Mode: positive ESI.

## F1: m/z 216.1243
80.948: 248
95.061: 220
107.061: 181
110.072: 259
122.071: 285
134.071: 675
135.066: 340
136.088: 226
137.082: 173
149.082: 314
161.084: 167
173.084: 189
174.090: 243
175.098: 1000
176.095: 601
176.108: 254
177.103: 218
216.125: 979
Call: Ion formula C11H14N5+; adduct and structure open. A better scan would help confirm this. RT = 431 s

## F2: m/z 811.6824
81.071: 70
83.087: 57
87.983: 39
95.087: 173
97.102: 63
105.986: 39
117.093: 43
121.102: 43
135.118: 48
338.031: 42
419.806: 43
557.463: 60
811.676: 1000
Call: Best ion formula, uncertain: C50H92NaO6+. A better scan would help confirm this. RT = 432 s

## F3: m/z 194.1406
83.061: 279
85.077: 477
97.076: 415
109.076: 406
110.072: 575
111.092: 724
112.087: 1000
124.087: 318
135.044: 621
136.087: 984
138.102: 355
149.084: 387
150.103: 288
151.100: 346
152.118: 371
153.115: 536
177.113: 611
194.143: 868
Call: Precursor loses NH3 to 177.113, C2H7N to 149.084. Ranked ion formulas (unconfirmed): C9H16N5+ (score 0.67, explains 72%). Top candidate: [M+H]+ of C9H15N5. Under C9H16N5+: peaks explained: 152.118 C8H14N3+, 150.103 C8H12N3+, 138.102 C7H12N3+, 136.087 C7H10N3+, 124.087 C6H10N3+, 112.087 C5H10N3+, 111.092 C6H11N2+, 110.072 C5H8N3+, 109.076 C6H9N2+, 97.076 C5H9N2+, 85.077 C4H9N2+, 83.061 C4H7N2+. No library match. RT = 434 s

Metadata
Listed for the study as a whole: Homo sapiens, environmental samples
Instrument: Orbitrap (Q-Exactive)
Study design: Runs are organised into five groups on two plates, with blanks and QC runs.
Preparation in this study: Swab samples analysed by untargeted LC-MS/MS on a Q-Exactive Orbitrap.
Run details: material: swab
